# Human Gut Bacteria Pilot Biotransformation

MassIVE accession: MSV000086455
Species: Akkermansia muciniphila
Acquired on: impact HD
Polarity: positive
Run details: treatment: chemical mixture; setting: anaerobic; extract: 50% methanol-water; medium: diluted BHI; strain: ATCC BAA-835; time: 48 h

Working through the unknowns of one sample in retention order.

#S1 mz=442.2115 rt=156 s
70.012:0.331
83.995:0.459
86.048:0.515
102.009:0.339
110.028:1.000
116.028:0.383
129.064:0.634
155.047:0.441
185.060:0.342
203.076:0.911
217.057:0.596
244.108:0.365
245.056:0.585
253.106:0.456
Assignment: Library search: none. Formula: undetermined.

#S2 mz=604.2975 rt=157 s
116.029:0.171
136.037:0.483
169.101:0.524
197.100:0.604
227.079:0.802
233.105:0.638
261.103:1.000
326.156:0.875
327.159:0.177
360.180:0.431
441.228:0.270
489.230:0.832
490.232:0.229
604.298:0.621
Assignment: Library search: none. Tentative formulas, best first: C32H46NO8S+ (93% of fragment height).

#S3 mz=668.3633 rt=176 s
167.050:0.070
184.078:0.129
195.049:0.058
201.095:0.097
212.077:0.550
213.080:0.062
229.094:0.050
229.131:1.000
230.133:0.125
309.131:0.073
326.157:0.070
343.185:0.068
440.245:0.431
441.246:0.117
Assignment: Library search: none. Tentative formulas, best first: C31H59NO10PS+ (97% of fragment height).

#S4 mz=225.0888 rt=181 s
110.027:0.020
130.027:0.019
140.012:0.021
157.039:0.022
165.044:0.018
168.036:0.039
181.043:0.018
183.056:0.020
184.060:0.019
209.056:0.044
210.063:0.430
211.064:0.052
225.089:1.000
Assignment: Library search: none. Tentative formulas, best first: C10H13N2O4+ (46% of fragment height).

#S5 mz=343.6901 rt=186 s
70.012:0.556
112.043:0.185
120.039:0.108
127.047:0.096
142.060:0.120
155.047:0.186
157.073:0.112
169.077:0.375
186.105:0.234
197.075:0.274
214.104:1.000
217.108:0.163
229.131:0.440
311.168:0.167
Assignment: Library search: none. Formula: undetermined.

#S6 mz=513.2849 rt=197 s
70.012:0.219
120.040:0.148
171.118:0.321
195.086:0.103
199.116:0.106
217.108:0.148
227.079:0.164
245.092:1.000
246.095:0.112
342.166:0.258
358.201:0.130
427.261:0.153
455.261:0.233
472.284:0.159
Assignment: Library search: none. Formula: undetermined.

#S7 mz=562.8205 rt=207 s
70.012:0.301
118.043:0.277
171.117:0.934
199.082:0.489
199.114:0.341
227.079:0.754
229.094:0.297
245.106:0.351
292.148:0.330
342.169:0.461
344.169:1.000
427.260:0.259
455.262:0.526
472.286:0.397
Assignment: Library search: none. Formula: undetermined.

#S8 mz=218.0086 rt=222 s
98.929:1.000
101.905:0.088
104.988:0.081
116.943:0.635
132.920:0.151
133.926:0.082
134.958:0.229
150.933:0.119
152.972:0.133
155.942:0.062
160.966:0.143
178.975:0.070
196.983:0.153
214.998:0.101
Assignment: Reads as inorganic or metal-containing ion. Estimated probability 0.80.
